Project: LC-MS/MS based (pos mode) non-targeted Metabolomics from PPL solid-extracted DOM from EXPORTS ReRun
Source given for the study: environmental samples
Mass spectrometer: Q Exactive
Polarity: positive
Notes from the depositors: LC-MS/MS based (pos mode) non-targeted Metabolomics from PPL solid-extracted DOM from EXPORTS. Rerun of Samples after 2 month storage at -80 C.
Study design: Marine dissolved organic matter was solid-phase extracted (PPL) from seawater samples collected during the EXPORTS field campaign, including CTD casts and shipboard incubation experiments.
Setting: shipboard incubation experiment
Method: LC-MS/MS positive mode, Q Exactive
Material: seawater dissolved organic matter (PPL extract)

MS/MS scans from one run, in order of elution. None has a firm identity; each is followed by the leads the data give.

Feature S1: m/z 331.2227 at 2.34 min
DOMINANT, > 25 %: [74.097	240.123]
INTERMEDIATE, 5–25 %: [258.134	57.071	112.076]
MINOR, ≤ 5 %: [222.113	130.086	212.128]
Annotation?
Ranked ion formulas (unconfirmed): C16H31N2O5+ 0.73. The first would be C16H30N2O5 as [M+H]+. Assuming C16H31N2O5+: assigned ions: 258.134 C12H20NO5+, 112.076 C6H10NO+, 74.097 C4H12N+, 57.071 C4H9+. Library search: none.

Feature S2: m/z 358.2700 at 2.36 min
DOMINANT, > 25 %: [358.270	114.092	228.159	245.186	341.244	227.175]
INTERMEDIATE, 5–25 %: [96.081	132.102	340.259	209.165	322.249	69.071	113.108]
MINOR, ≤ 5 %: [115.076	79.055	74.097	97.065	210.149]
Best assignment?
Likely 6-[6-(6-aminohexanoylamino)hexanoylamino]hexanoic acid, NCCCCCC(=O)NCCCCCC(=O)NCCCCCC(=O)O (C18H35N3O4, [M+H]+). (p = 0.71).
Structure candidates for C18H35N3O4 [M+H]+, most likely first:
  6-[6-(6-aminohexanoylamino)hexanoylamino]hexanoic acid, NCCCCCC(=O)NCCCCCC(=O)NCCCCCC(=O)O, p=71%
  other, p=29%
Fragment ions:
  m/z 69.071 C5H9+
  m/z 96.081 C6H10N+
  m/z 113.108 C6H13N2+
  m/z 114.092 C6H12NO+
  m/z 132.102 C6H14NO2+
  m/z 209.165 C12H21N2O+ (C6H15NO3 lost)
  m/z 227.175 C12H23N2O2+ (C6H13NO2 lost)
  m/z 228.159 C12H22NO3+ (C6H14N2O lost)
  m/z 245.186 C12H25N2O3+ (C6H11NO lost)
  m/z 322.249 C18H32N3O2+ (2 H2O lost)
  m/z 340.259 C18H34N3O3+ (H2O lost)
  m/z 341.244 C18H33N2O4+ (NH3 lost)
  m/z 358.270 C18H36N3O4+ (precursor)

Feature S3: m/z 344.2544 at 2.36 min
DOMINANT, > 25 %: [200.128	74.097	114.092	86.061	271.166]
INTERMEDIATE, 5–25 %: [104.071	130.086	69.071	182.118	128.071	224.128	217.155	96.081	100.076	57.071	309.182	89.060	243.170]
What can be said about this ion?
C17H34N3O4+; most likely C17H33N3O4 as [M+H]+. No structure assigned. (p = 0.80).
Structure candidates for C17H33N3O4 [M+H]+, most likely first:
  CCNC(=O)CCCNC(=O)C(CC(C)C)NC(=O)OC(C)(C)C, p=13%
  other, p=87%
Fragment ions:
  m/z 57.071 C4H9+
  m/z 69.071 C5H9+
  m/z 74.097 C4H12N+
  m/z 86.061 C4H8NO+
  m/z 96.081 C6H10N+
  m/z 100.076 C5H10NO+
  m/z 104.071 C4H10NO2+
  m/z 114.092 C6H12NO+
  m/z 128.071 C6H10NO2+
  m/z 130.086 C6H12NO2+
  m/z 182.118 C10H16NO2+ (C7H18N2O2 lost)
  m/z 200.128 C10H18NO3+ (C7H16N2O lost)
  m/z 217.155 C10H21N2O3+ (C7H13NO lost)
  m/z 271.166 C13H23N2O4+ (C4H11N lost)

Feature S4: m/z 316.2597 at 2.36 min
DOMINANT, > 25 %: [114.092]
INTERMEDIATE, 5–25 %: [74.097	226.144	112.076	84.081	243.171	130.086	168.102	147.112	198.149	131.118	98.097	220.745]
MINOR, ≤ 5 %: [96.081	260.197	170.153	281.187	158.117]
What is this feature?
Low-mass fragments fit 130.086 C6H12NO2+, 114.092 C6H12NO+, 112.076 C6H10NO+, 98.097 C6H12N+, 84.081 C5H10N+, 74.097 C4H12N+. Ranked ion formulas (unconfirmed): C16H34N3O3+ 0.38. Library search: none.

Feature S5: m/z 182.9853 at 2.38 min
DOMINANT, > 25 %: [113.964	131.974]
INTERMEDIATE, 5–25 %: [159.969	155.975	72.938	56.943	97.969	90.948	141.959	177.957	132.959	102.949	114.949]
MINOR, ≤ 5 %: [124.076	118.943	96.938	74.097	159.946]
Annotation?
Likely inorganic or metal-containing ion. (p = 0.80)

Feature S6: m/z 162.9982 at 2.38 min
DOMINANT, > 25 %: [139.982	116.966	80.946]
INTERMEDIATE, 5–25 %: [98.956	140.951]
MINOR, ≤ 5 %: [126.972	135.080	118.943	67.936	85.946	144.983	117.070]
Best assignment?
Likely inorganic or metal-containing ion. (p = 0.80)

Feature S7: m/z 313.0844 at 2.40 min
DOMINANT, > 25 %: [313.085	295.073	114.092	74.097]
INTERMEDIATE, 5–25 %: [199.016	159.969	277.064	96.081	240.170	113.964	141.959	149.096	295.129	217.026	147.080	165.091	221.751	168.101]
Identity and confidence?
Losses from the precursor: 2 H2O to 277.064. Low-mass fragments fit 147.080 C10H11O+, 114.092 C6H12NO+, 96.081 C6H10N+, 74.097 C4H12N+. Formula: undetermined. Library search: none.

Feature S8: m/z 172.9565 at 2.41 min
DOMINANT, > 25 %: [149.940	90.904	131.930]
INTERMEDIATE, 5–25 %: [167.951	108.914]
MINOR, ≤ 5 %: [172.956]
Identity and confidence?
Likely inorganic or metal-containing ion. (p = 0.80)

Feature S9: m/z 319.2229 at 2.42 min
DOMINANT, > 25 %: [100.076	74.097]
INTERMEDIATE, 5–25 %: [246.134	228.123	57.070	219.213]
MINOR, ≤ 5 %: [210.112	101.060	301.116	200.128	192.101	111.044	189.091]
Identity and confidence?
C15H31N2O5+; most likely C15H27NO5 as [M+NH4]+. No structure assigned. This scan alone may not settle the call. (p = 0.75).
Fragment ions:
  m/z 57.070 C4H9+
  m/z 74.097 C4H12N+
  m/z 100.076 C5H10NO+
  m/z 246.134 C11H20NO5+ (C4H11N lost)

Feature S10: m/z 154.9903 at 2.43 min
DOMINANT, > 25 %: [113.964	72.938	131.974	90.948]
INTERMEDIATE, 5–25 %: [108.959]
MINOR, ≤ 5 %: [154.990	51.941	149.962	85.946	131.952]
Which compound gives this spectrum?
Likely inorganic or metal-containing ion. (p = 0.80)

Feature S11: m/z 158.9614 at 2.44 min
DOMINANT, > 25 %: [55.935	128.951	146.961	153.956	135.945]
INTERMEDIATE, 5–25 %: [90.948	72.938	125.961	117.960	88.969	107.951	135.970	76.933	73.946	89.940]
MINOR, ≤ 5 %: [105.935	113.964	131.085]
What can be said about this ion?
Likely inorganic or metal-containing ion. (p = 0.80)

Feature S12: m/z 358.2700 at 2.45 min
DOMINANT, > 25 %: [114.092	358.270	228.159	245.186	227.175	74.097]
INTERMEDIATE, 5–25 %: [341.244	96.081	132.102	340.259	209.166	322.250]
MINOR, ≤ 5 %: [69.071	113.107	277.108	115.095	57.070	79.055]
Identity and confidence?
Likely 6-[6-(6-aminohexanoylamino)hexanoylamino]hexanoic acid, NCCCCCC(=O)NCCCCCC(=O)NCCCCCC(=O)O (C18H35N3O4, [M+H]+). (p = 0.70).
Structure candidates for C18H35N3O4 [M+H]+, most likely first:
  6-[6-(6-aminohexanoylamino)hexanoylamino]hexanoic acid, NCCCCCC(=O)NCCCCCC(=O)NCCCCCC(=O)O, p=70%
  other, p=30%
Fragment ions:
  m/z 69.071 C5H9+
  m/z 74.097 C4H12N+
  m/z 96.081 C6H10N+
  m/z 113.107 C6H13N2+
  m/z 114.092 C6H12NO+
  m/z 132.102 C6H14NO2+
  m/z 209.166 C12H21N2O+ (C6H15NO3 lost)
  m/z 227.175 C12H23N2O2+ (C6H13NO2 lost)
  m/z 228.159 C12H22NO3+ (C6H14N2O lost)
  m/z 245.186 C12H25N2O3+ (C6H11NO lost)
  m/z 322.250 C18H32N3O2+ (2 H2O lost)
  m/z 341.244 C18H33N2O4+ (NH3 lost)
  m/z 358.270 C18H36N3O4+ (precursor)

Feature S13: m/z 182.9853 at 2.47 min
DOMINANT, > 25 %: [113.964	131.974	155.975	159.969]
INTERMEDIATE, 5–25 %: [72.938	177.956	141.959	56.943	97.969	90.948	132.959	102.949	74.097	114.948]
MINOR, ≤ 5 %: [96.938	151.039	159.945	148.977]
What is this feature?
Likely inorganic or metal-containing ion. (p = 0.80)

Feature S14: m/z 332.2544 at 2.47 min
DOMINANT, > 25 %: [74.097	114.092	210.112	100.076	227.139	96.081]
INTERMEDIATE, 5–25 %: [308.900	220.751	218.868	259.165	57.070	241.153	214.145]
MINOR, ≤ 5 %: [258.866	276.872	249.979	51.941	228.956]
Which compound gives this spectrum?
Low-mass fragments fit 114.092 C6H12NO+, 100.076 C5H10NO+, 96.081 C6H10N+, 74.097 C4H12N+, 57.070 C4H9+. Formula: undetermined. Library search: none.

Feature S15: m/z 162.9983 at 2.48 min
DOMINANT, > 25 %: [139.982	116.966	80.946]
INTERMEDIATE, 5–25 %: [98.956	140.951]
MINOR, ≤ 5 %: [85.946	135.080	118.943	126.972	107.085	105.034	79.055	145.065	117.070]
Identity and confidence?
Likely inorganic or metal-containing ion. (p = 0.80)

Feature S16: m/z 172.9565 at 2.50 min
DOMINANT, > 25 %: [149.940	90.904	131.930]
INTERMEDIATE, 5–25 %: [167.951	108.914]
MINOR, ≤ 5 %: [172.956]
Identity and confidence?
Likely inorganic or metal-containing ion. (p = 0.80)

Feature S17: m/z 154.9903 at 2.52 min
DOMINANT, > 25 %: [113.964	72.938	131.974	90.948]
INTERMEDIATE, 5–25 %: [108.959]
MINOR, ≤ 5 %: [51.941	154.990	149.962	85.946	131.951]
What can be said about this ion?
Likely inorganic or metal-containing ion. (p = 0.80)

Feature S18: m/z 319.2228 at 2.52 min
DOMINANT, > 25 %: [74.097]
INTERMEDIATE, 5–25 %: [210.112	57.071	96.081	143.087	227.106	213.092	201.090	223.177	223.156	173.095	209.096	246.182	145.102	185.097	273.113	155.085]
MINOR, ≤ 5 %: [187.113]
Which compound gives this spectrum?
C15H31N2O5+; most likely C15H27NO5 as [M+NH4]+. No structure assigned. This scan alone may not settle the call. (p = 0.75).
Fragment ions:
  m/z 57.071 C4H9+
  m/z 74.097 C4H12N+
  m/z 96.081 C6H10N+
  m/z 143.087 C11H11+ (C4H20N2O5 lost)
  m/z 145.102 C11H13+ (C4H18N2O5 lost)
  m/z 155.085 C12H11+ (C3H20N2O5 lost)

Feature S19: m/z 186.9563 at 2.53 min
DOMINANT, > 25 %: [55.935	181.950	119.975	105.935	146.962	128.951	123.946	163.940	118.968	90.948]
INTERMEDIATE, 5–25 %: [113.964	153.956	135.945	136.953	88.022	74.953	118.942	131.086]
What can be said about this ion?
Likely inorganic or metal-containing ion. (p = 0.80)

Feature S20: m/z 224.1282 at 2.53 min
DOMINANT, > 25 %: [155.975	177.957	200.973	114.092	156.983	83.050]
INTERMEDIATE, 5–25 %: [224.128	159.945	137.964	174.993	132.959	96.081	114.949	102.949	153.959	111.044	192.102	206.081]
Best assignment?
Ion formula probably C12H18NO3+. This scan alone may not settle the call. Some main peaks are unassigned, so the spectrum may be mixed.

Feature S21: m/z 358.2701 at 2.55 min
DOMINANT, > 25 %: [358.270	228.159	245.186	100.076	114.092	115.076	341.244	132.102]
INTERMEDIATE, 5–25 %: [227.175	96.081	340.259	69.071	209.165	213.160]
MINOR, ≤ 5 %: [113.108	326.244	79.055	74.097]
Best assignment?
[M+H]+ of C18H35N3O4; best candidate, uncertain: 6-[6-(6-aminohexanoylamino)hexanoylamino]hexanoic acid, NCCCCCC(=O)NCCCCCC(=O)NCCCCCC(=O)O. (p = 0.69).
Structure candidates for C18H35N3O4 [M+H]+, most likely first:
  6-[6-(6-aminohexanoylamino)hexanoylamino]hexanoic acid, NCCCCCC(=O)NCCCCCC(=O)NCCCCCC(=O)O, p=69%
  other, p=31%
Fragment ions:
  m/z 69.071 C5H9+
  m/z 74.097 C4H12N+
  m/z 79.055 C6H7+
  m/z 96.081 C6H10N+
  m/z 100.076 C5H10NO+
  m/z 113.108 C6H13N2+
  m/z 114.092 C6H12NO+
  m/z 115.076 C6H11O2+
  m/z 132.102 C6H14NO2+
  m/z 209.165 C12H21N2O+ (C6H15NO3 lost)
  m/z 213.160 C11H21N2O2+ (C7H15NO2 lost)
  m/z 227.175 C12H23N2O2+ (C6H13NO2 lost)
  m/z 228.159 C12H22NO3+ (C6H14N2O lost)
  m/z 245.186 C12H25N2O3+ (C6H11NO lost)
  m/z 340.259 C18H34N3O3+ (H2O lost)
  m/z 341.244 C18H33N2O4+ (NH3 lost)
  m/z 358.270 C18H36N3O4+ (precursor)

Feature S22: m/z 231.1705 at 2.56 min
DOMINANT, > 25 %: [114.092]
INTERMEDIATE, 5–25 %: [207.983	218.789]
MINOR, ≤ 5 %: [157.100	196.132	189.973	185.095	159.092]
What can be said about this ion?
Ion formula probably C11H23N2O3+. (p = 0.70).
Fragment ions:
  m/z 114.092 C6H12NO+ (C5H11NO2 lost)

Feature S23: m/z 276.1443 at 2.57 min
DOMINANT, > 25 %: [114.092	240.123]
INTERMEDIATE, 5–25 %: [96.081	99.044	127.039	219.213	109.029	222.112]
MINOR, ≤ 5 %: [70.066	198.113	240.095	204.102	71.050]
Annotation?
C12H22NO6+; most likely C12H21NO6 as [M+H]+. No structure assigned. (p = 0.85).
Fragment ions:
  m/z 96.081 C6H10N+ (C6H12O6 lost)
  m/z 99.044 C5H7O2+ (C7H15NO4 lost)
  m/z 109.029 C6H5O2+ (C6H17NO4 lost)
  m/z 114.092 C6H12NO+ (C6H10O5 lost)
  m/z 127.039 C6H7O3+ (C6H15NO3 lost)
  m/z 222.112 C12H16NO3+ (3 H2O lost)
  m/z 240.123 C12H18NO4+ (2 H2O lost)

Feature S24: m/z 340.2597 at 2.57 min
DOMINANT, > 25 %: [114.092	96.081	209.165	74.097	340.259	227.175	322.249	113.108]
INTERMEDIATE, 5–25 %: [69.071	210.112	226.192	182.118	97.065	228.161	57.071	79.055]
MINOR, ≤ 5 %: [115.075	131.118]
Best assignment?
Likely O=C1CCCCCNC(=O)CCCCCNC(=O)CCCCCN1 (C18H33N3O3, [M+H]+). (p = 0.73).
Structure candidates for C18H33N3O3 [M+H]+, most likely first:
  O=C1CCCCCNC(=O)CCCCCNC(=O)CCCCCN1, p=73%
  other, p=27%
Fragment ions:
  m/z 57.071 C4H9+
  m/z 69.071 C5H9+
  m/z 74.097 C4H12N+
  m/z 79.055 C6H7+
  m/z 96.081 C6H10N+
  m/z 97.065 C6H9O+
  m/z 113.108 C6H13N2+
  m/z 114.092 C6H12NO+
  m/z 182.118 C10H16NO2+ (C8H18N2O lost)
  m/z 209.165 C12H21N2O+ (C6H13NO2 lost)
  m/z 210.112 C11H16NO3+ (C7H18N2 lost)
  m/z 226.192 C12H24N3O+ (C6H10O2 lost)
  m/z 227.175 C12H23N2O2+ (C6H11NO lost)
  m/z 228.161 C12H22NO3+ (C6H12N2 lost)
  m/z 340.259 C18H34N3O3+ (precursor)

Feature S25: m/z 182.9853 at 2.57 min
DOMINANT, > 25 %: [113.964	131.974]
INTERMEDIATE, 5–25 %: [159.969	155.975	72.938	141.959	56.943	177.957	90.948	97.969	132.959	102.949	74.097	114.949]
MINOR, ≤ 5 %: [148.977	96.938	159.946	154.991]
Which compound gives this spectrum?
Likely inorganic or metal-containing ion. (p = 0.80)
